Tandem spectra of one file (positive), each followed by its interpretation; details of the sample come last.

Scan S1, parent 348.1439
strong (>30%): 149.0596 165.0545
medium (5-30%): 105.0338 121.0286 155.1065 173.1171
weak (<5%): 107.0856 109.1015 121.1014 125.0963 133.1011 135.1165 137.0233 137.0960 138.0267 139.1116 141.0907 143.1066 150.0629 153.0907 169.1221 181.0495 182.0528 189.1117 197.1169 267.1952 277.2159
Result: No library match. No formula scored well. By mass alone: 173.1171 C9H17O3+, 155.1065 C9H15O2+. RT = 4.2 min

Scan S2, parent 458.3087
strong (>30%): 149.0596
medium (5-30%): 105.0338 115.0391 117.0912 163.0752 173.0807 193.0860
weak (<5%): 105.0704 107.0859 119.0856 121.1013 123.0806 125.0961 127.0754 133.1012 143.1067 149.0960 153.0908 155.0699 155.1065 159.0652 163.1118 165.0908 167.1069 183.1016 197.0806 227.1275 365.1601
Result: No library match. No formula scored well. By mass alone: 117.0912 C6H13O2+, 115.0391 C5H7O3+. RT = 4.3 min

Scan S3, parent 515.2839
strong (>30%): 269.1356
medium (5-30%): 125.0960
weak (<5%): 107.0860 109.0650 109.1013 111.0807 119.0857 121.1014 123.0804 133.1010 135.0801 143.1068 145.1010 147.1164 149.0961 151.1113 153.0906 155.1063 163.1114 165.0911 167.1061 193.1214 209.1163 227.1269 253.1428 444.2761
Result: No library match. No formula scored well. By mass alone: 125.0960 C8H13O+. RT = 4.3 min

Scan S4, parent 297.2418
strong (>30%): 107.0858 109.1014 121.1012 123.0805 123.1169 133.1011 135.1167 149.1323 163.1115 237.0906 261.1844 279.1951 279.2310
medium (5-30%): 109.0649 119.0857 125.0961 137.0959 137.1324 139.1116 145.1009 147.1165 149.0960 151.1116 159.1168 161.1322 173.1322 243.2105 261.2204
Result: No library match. No formula scored well. By mass alone: 151.1116 C10H15O+, 149.1323 C11H17+, 139.1116 C9H15O+, 137.1324 C10H17+, 137.0959 C9H13O+, 135.1167 C10H15+, 125.0961 C8H13O+, 123.1169 C9H15+, 123.0805 C8H11O+, 109.1014 C8H13+, 109.0649 C7H9O+, 107.0858 C8H11+. RT = 4.4 min

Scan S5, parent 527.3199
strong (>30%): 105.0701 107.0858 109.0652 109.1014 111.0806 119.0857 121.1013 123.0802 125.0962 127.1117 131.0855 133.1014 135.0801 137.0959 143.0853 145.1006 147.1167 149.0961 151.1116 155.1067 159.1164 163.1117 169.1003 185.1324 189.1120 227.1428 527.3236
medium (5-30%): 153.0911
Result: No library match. No formula scored well. By mass alone: 163.1117 C11H15O+, 159.1164 C12H15+, 155.1067 C9H15O2+, 151.1116 C10H15O+, 149.0961 C10H13O+, 147.1167 C11H15+, 145.1006 C11H13+, 143.0853 C11H11+, 137.0959 C9H13O+, 131.0855 C10H11+, 127.1117 C8H15O+, 125.0962 C8H13O+, 123.0802 C8H11O+, 119.0857 C9H11+, 111.0806 C7H11O+, 109.1014 C8H13+, 109.0652 C7H9O+, 107.0858 C8H11+, 105.0701 C8H9+. RT = 4.4 min

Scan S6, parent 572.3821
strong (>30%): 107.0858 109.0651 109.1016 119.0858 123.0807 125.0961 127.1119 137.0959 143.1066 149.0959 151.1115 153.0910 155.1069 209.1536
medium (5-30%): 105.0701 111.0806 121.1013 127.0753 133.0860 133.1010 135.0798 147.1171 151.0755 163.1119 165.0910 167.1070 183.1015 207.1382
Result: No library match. No formula scored well. By mass alone: 167.1070 C10H15O2+, 163.1119 C11H15O+, 155.1069 C9H15O2+, 151.1115 C10H15O+, 149.0959 C10H13O+, 147.1171 C11H15+, 143.1066 C8H15O2+, 137.0959 C9H13O+, 127.1119 C8H15O+, 127.0753 C7H11O2+, 125.0961 C8H13O+, 123.0807 C8H11O+, 119.0858 C9H11+, 111.0806 C7H11O+, 109.1016 C8H13+, 109.0651 C7H9O+, 107.0858 C8H11+, 105.0701 C8H9+. RT = 4.4 min

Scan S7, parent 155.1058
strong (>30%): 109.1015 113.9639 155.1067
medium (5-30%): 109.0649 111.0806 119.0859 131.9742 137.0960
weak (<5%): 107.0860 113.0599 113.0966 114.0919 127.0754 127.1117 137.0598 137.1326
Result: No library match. No formula scored well. By mass alone: 137.0960 C9H13O+, 111.0806 C7H11O+, 109.1015 C8H13+, 109.0649 C7H9O+. RT = 4.4 min

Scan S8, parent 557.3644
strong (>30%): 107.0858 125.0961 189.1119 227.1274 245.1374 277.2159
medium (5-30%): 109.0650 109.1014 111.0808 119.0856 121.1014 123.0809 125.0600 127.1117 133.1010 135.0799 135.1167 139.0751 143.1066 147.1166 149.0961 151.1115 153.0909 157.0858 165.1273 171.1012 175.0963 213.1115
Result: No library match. No formula scored well. By mass alone: 165.1273 C11H17O+, 157.0858 C8H13O3+, 151.1115 C10H15O+, 149.0961 C10H13O+, 147.1166 C11H15+, 143.1066 C8H15O2+, 135.1167 C10H15+, 127.1117 C8H15O+, 125.0961 C8H13O+, 125.0600 C7H9O2+, 123.0809 C8H11O+, 119.0856 C9H11+, 111.0808 C7H11O+, 109.1014 C8H13+, 109.0650 C7H9O+, 107.0858 C8H11+. RT = 4.5 min

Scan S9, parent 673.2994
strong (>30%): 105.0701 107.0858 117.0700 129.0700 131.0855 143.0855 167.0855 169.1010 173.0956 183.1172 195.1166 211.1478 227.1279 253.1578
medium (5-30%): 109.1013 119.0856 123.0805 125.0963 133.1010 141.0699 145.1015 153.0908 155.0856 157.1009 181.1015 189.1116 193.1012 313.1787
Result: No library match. No formula scored well. By mass alone: 169.1010 C13H13+, 157.1009 C12H13+, 155.0856 C12H11+, 145.1015 C11H13+, 143.0855 C11H11+, 141.0699 C11H9+, 131.0855 C10H11+, 129.0700 C10H9+, 125.0963 C8H13O+, 123.0805 C8H11O+, 119.0856 C9H11+, 117.0700 C9H9+, 109.1013 C8H13+, 107.0858 C8H11+, 105.0701 C8H9+. RT = 4.5 min

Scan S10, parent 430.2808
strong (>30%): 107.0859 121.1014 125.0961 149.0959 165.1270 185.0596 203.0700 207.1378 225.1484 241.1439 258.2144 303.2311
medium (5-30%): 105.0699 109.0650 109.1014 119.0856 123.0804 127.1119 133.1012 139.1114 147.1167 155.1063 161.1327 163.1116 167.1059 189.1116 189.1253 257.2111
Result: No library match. No formula scored well. By mass alone: 163.1116 C11H15O+, 161.1327 C12H17+, 149.0959 C10H13O+, 147.1167 C11H15+, 139.1114 C9H15O+, 127.1119 C8H15O+, 125.0961 C8H13O+, 123.0804 C8H11O+, 119.0856 C9H11+, 109.1014 C8H13+, 109.0650 C7H9O+, 107.0859 C8H11+, 105.0699 C8H9+. RT = 4.5 min

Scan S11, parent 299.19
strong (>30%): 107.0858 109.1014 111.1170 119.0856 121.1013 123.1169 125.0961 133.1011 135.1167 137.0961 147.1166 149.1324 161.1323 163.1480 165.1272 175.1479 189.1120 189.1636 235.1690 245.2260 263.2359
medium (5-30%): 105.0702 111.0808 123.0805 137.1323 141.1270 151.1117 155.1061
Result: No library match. No formula scored well. By mass alone: 165.1272 C11H17O+, 163.1480 C12H19+, 161.1323 C12H17+, 151.1117 C10H15O+, 149.1324 C11H17+, 147.1166 C11H15+, 137.1323 C10H17+, 137.0961 C9H13O+, 135.1167 C10H15+, 125.0961 C8H13O+, 123.1169 C9H15+, 123.0805 C8H11O+, 119.0856 C9H11+, 111.1170 C8H15+, 111.0808 C7H11O+, 109.1014 C8H13+, 107.0858 C8H11+, 105.0702 C8H9+. RT = 4.6 min

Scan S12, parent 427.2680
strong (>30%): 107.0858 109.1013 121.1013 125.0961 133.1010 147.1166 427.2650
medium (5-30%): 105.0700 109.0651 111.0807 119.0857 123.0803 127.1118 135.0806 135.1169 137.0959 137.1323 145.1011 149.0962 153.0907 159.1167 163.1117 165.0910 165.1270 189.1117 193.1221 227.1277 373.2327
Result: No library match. No formula scored well. By mass alone: 163.1117 C11H15O+, 159.1167 C12H15+, 149.0962 C10H13O+, 147.1166 C11H15+, 145.1011 C11H13+, 137.1323 C10H17+, 137.0959 C9H13O+, 135.1169 C10H15+, 135.0806 C9H11O+, 127.1118 C8H15O+, 125.0961 C8H13O+, 123.0803 C8H11O+, 119.0857 C9H11+, 111.0807 C7H11O+, 109.1013 C8H13+, 109.0651 C7H9O+, 107.0858 C8H11+, 105.0700 C8H9+. RT = 4.6 min

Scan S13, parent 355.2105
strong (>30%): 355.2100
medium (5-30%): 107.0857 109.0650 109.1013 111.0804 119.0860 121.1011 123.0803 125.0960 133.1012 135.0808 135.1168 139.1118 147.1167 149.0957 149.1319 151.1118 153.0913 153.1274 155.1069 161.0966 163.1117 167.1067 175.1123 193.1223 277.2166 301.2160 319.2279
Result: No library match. No formula scored well. By mass alone: 163.1117 C11H15O+, 155.1069 C9H15O2+, 153.1274 C10H17O+, 153.0913 C9H13O2+, 151.1118 C10H15O+, 149.1319 C11H17+, 147.1167 C11H15+, 139.1118 C9H15O+, 135.1168 C10H15+, 135.0808 C9H11O+, 125.0960 C8H13O+, 123.0803 C8H11O+, 119.0860 C9H11+, 111.0804 C7H11O+, 109.1013 C8H13+, 109.0650 C7H9O+, 107.0857 C8H11+. RT = 4.6 min

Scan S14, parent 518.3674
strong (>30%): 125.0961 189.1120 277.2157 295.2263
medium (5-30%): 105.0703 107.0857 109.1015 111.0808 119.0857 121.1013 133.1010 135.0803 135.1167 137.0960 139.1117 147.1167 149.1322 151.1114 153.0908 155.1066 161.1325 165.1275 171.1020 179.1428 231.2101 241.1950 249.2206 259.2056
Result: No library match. No formula scored well. By mass alone: 171.1020 C9H15O3+, 165.1275 C11H17O+, 161.1325 C12H17+, 155.1066 C9H15O2+, 151.1114 C10H15O+, 149.1322 C11H17+, 147.1167 C11H15+, 139.1117 C9H15O+, 137.0960 C9H13O+, 135.1167 C10H15+, 135.0803 C9H11O+, 125.0961 C8H13O+, 119.0857 C9H11+, 111.0808 C7H11O+, 109.1015 C8H13+, 107.0857 C8H11+, 105.0703 C8H9+. RT = 4.7 min

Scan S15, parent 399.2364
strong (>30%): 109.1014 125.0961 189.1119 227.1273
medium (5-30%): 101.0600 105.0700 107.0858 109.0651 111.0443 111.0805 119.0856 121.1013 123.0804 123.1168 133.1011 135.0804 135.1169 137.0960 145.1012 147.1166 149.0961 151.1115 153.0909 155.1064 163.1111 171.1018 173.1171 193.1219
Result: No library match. No formula scored well. By mass alone: 173.1171 C9H17O3+, 171.1018 C9H15O3+, 155.1064 C9H15O2+, 151.1115 C10H15O+, 149.0961 C10H13O+, 147.1166 C11H15+, 145.1012 C11H13+, 137.0960 C9H13O+, 135.1169 C10H15+, 135.0804 C9H11O+, 125.0961 C8H13O+, 123.1168 C9H15+, 123.0804 C8H11O+, 119.0856 C9H11+, 111.0805 C7H11O+, 111.0443 C6H7O2+, 109.1014 C8H13+, 109.0651 C7H9O+, 107.0858 C8H11+, 105.0700 C8H9+, 101.0600 C5H9O2+. RT = 4.7 min

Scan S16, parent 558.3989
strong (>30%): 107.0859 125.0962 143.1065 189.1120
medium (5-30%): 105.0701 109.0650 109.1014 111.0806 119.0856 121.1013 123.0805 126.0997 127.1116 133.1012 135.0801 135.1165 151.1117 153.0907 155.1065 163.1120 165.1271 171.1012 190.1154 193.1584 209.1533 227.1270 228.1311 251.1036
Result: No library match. No formula scored well. By mass alone: 163.1120 C11H15O+, 155.1065 C9H15O2+, 151.1117 C10H15O+, 143.1065 C8H15O2+, 135.1165 C10H15+, 135.0801 C9H11O+, 127.1116 C8H15O+, 125.0962 C8H13O+, 123.0805 C8H11O+, 119.0856 C9H11+, 111.0806 C7H11O+, 109.1014 C8H13+, 109.0650 C7H9O+, 107.0859 C8H11+, 105.0701 C8H9+. RT = 4.7 min

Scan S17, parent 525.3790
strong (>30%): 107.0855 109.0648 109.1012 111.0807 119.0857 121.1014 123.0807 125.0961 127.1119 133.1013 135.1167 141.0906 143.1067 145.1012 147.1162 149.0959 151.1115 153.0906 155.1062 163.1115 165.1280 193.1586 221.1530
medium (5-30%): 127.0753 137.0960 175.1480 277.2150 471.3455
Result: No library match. No formula scored well. By mass alone: 165.1280 C11H17O+, 163.1115 C11H15O+, 151.1115 C10H15O+, 149.0959 C10H13O+, 147.1162 C11H15+, 145.1012 C11H13+, 143.1067 C8H15O2+, 137.0960 C9H13O+, 135.1167 C10H15+, 127.1119 C8H15O+, 127.0753 C7H11O2+, 125.0961 C8H13O+, 123.0807 C8H11O+, 119.0857 C9H11+, 111.0807 C7H11O+, 109.1012 C8H13+, 109.0648 C7H9O+, 107.0855 C8H11+. RT = 4.7 min

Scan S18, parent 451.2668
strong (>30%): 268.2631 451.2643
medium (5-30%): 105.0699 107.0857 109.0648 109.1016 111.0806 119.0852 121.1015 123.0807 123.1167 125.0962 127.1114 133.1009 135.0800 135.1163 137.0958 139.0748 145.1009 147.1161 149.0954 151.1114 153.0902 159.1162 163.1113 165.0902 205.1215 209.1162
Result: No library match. No formula scored well. By mass alone: 159.1162 C12H15+, 147.1161 C11H15+, 145.1009 C11H13+, 135.1163 C10H15+, 125.0962 C8H13O+, 123.1167 C9H15+, 123.0807 C8H11O+, 119.0852 C9H11+, 111.0806 C7H11O+, 109.1016 C8H13+, 109.0648 C7H9O+, 107.0857 C8H11+, 105.0699 C8H9+. RT = 4.8 min

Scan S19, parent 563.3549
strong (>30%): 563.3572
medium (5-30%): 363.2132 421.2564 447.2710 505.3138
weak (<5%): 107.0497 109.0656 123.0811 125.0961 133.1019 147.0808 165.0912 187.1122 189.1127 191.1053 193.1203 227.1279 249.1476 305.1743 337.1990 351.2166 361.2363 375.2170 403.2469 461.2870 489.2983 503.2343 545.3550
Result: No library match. No formula scored well. By mass alone: 125.0961 C8H13O+, 123.0811 C8H11O+, 107.0497 C7H7O+. RT = 4.8 min

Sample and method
Listed for the study as a whole: Homo sapiens, Felis catus
Mass spectrometer: qExactive
Preparation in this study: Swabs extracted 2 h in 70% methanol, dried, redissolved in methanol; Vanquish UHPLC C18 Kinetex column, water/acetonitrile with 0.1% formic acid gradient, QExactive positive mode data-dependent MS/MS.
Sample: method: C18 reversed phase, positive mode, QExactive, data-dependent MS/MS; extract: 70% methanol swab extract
Project: Fermentation Festival Samples GNPS
